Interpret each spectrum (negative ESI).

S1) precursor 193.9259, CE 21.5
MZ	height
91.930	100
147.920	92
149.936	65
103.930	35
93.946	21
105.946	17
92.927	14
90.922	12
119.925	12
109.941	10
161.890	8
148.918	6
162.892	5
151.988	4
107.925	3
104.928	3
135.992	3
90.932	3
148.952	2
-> Reads as inorganic or metal-containing ion. Retention time: 1372 s.

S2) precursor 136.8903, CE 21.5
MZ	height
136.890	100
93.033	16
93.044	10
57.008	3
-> Reads as inorganic or metal-containing ion. This scan alone may not settle the call. Retention time: 1372 s.

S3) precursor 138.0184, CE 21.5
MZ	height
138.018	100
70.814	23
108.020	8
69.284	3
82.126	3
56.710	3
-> Reads as inorganic or metal-containing ion. This scan alone may not settle the call. Retention time: 1373 s.

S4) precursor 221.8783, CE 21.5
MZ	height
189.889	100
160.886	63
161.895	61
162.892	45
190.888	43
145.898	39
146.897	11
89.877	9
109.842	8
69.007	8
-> Reads as inorganic or metal-containing ion. Retention time: 1373 s.

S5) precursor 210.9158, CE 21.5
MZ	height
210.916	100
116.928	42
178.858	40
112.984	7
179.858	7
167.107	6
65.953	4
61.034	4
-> Reads as inorganic or metal-containing ion. Retention time: 1373 s.

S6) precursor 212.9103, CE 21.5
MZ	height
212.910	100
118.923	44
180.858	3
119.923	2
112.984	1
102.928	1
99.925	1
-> Reads as inorganic or metal-containing ion. Retention time: 1373 s.

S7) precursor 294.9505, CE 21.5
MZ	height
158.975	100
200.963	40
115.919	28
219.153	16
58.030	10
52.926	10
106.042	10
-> Reads as inorganic or metal-containing ion. This scan alone may not settle the call. Retention time: 1374 s.

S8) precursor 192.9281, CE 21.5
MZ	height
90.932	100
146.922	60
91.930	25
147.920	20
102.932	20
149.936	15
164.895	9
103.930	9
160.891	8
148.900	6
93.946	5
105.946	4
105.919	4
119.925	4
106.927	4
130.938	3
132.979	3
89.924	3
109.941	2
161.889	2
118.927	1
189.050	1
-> Reads as inorganic or metal-containing ion. Retention time: 1374 s.

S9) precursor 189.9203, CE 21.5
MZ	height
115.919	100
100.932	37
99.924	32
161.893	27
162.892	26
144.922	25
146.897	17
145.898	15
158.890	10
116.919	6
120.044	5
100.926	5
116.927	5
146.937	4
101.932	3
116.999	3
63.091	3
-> Reads as inorganic or metal-containing ion. Retention time: 1374 s.

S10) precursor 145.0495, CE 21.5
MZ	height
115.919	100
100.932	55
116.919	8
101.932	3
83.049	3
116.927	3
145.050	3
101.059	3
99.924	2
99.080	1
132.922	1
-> Reads as inorganic or metal-containing ion. The spectrum may be mixed. Retention time: 1374 s.

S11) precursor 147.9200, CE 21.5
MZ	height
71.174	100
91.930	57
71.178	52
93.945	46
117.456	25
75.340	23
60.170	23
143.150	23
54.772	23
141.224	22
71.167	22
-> Reads as inorganic or metal-containing ion. This scan alone may not settle the call. Retention time: 1374 s.

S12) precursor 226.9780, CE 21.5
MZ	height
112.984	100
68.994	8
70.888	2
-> Reads as inorganic or metal-containing ion. This scan alone may not settle the call. Retention time: 1375 s.

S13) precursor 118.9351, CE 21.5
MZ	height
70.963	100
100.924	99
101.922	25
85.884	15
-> Reads as inorganic or metal-containing ion. The spectrum may be mixed. Retention time: 1375 s.

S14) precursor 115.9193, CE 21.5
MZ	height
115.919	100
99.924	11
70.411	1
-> Reads as inorganic or metal-containing ion. This scan alone may not settle the call. Retention time: 1376 s.

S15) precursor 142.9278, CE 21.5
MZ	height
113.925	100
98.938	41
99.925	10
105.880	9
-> Reads as inorganic or metal-containing ion. Retention time: 1376 s.

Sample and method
Organism or sample type: Solanum lycopersicum
MS platform: Thermo Q Exactive Plus Orbitrap
Study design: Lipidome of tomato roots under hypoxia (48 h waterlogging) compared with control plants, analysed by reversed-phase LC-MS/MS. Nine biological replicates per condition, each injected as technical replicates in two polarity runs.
Material: roots
Extract: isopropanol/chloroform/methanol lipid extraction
Strain: Moneymaker
Method: C30 reversed phase, negative mode
Treatment: control (no waterlogging)
Dataset: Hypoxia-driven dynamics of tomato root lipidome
